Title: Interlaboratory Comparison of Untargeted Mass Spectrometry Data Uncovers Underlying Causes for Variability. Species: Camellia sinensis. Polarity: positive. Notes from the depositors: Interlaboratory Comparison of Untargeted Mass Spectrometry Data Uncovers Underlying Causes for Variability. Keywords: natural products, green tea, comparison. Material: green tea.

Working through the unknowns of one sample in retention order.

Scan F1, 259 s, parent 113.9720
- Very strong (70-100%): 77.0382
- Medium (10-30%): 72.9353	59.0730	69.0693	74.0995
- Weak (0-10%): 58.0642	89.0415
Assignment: Reads as inorganic or metal-containing ion. This scan alone may not settle the call.

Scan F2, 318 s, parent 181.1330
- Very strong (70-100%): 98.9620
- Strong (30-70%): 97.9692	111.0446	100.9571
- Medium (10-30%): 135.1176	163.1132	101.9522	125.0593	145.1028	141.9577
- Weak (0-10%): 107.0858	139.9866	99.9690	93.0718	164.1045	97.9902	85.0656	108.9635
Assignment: Ion formula probably C10H17N2O+. Another ion of the same compound would help confirm this. Much of the strong signal is not assigned to this ion.

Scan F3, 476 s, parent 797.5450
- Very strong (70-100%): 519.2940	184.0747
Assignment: Ion formula probably C41H79N2NaO9P+. Another ion of the same compound would help confirm this.

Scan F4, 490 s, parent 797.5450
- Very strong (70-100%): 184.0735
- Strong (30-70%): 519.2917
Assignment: Ion formula probably C41H79N2NaO9P+. Another ion of the same compound would help confirm this.

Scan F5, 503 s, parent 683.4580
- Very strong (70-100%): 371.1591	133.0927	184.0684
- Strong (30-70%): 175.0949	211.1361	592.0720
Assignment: Reads as siloxane background ion. This scan alone may not settle the call.

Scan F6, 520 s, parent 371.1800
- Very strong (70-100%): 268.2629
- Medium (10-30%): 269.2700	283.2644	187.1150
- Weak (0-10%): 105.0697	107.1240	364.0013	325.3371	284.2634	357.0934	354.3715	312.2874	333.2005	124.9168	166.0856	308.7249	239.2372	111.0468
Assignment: Reads as siloxane background ion. This scan alone may not settle the call.

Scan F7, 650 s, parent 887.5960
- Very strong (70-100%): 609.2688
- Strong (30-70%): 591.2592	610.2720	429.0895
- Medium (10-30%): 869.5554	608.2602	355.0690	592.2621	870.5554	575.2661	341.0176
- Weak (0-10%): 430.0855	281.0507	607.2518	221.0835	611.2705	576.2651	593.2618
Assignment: Reads as siloxane background ion. This scan alone may not settle the call.

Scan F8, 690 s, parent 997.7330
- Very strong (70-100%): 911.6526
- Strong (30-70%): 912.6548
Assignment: Reads as siloxane background ion. This scan alone may not settle the call.

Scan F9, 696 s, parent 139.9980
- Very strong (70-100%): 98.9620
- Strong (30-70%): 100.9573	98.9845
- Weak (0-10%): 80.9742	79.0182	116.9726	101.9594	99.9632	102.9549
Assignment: Reads as inorganic or metal-containing ion.

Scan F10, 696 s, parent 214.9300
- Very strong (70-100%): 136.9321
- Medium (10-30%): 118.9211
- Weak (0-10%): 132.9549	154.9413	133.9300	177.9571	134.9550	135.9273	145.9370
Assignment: Reads as inorganic or metal-containing ion.

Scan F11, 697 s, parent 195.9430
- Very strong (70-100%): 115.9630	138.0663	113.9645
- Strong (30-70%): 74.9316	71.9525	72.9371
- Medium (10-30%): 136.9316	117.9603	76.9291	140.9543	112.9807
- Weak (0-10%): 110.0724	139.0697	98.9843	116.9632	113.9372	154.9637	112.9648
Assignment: Reads as inorganic or metal-containing ion.

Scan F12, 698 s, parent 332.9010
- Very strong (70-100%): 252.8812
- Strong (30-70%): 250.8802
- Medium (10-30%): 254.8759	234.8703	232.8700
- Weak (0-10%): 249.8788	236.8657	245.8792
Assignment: Reads as inorganic or metal-containing ion.

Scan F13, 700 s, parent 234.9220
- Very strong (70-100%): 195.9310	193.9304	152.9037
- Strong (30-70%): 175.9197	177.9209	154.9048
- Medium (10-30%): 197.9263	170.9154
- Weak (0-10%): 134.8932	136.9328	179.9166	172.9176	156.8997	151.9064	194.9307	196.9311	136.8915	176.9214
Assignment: Reads as inorganic or metal-containing ion.

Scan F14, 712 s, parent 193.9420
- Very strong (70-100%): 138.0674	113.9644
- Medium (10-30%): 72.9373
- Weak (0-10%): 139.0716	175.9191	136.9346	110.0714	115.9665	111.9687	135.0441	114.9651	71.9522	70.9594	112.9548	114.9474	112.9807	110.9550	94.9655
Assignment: Reads as inorganic or metal-containing ion.

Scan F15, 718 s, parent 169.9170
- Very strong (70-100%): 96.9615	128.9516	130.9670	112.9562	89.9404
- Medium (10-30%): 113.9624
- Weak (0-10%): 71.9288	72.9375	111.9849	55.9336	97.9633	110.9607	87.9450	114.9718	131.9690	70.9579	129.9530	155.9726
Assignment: Reads as inorganic or metal-containing ion.

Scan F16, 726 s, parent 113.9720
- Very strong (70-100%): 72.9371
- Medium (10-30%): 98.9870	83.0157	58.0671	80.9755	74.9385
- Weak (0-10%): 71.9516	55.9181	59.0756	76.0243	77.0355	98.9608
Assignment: Reads as inorganic or metal-containing ion.

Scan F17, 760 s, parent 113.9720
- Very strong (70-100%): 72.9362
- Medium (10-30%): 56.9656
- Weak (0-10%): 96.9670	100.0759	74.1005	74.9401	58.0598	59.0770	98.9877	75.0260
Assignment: Reads as inorganic or metal-containing ion.
